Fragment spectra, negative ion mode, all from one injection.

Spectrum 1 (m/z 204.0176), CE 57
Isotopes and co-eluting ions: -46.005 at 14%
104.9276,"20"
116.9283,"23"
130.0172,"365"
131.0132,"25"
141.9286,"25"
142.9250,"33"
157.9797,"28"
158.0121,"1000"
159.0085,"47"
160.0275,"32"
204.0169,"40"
Reads as metal adduct ion. RT = 193 s

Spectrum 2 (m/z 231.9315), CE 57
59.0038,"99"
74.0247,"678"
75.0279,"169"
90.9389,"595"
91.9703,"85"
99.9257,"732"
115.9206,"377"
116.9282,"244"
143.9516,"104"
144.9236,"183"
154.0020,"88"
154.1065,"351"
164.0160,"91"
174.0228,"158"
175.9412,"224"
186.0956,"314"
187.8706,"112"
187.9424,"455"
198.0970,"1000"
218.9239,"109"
Reads as inorganic or metal-containing ion. The spectrum may be mixed. RT = 193 s

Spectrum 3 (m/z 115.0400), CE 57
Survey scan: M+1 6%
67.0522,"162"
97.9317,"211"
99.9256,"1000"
The ion is C5H7O3-. A better scan would help confirm this. Much of the strong signal is not assigned to this ion. RT = 194 s

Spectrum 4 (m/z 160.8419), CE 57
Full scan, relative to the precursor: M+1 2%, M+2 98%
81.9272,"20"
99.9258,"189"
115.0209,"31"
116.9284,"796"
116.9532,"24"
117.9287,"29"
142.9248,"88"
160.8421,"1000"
Reads as inorganic or metal-containing ion. A better scan would help confirm this. RT = 194 s

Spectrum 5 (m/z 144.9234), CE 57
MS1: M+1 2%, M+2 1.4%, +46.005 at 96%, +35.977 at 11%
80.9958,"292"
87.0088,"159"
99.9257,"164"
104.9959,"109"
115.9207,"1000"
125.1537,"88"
Reads as iron adduct ion (FeC2HO4-). A better scan would help confirm this. RT = 194 s

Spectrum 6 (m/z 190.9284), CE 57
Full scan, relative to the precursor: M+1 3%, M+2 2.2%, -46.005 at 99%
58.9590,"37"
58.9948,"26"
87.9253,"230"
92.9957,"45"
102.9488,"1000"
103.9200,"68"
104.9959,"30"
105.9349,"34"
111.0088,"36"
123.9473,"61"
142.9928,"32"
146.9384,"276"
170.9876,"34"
Reads as inorganic or metal-containing ion. RT = 194 s

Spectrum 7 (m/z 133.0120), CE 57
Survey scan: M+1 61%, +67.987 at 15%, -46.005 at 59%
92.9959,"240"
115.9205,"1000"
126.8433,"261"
Reads as inorganic or metal-containing ion. A better scan would help confirm this. RT = 194 s

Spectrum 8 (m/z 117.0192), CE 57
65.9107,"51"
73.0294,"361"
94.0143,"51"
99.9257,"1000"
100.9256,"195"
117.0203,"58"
Ion formula probably C4H5O4-. A better scan would help confirm this. The spectrum may be mixed. RT = 195 s

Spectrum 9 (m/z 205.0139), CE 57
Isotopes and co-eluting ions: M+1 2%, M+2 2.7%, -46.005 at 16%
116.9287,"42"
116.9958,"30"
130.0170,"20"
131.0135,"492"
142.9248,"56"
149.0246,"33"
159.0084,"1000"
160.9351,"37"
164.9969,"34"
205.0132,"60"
Precursor loses CH2O2 to 159.0084, C2H2O3 to 131.0135. RT = 195 s

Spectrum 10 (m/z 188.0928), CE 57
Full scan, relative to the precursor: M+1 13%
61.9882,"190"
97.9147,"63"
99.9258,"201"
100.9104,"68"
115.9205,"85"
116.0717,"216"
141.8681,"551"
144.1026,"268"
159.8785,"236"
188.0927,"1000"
The ion is C8H14NO4-. RT = 196 s

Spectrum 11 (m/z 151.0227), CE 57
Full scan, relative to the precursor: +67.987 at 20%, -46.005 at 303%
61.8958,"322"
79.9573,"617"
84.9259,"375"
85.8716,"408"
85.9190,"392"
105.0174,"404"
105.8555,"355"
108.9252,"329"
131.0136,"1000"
Reads as inorganic or metal-containing ion. RT = 196 s

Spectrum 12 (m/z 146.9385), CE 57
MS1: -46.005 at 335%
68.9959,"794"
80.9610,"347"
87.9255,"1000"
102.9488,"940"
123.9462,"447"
Reads as iron adduct ion (FeC2H3O4-). RT = 196 s

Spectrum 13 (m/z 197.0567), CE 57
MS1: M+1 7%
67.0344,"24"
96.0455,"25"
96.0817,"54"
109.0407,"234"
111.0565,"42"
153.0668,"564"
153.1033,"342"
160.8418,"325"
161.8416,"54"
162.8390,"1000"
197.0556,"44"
Ion formula probably C8H9N2O4-. Much of the strong signal is not assigned to this ion. RT = 196 s

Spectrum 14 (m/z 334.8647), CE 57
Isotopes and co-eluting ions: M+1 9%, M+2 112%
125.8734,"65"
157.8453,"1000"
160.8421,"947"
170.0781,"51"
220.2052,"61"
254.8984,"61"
Reads as inorganic or metal-containing ion. RT = 196 s

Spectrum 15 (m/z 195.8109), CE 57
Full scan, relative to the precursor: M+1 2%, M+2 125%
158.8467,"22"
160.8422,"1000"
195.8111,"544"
Reads as inorganic or metal-containing ion. RT = 197 s

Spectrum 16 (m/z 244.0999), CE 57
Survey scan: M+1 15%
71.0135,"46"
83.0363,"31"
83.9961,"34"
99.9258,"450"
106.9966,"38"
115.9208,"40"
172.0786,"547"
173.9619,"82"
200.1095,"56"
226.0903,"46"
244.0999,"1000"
Precursor loses CO2 to 200.1095. RT = 197 s

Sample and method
Species: Homo sapiens
Instrument: Thermo Q Exactive HF hybrid Orbitrap
Preparation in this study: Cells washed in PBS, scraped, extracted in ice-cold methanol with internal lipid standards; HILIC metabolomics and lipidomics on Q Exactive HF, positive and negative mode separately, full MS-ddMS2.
Treatment: mock infection (DMEM only)
Strain: A549
Material: A549 cells
Time: 4 days
Run details: genotype: Human
Title: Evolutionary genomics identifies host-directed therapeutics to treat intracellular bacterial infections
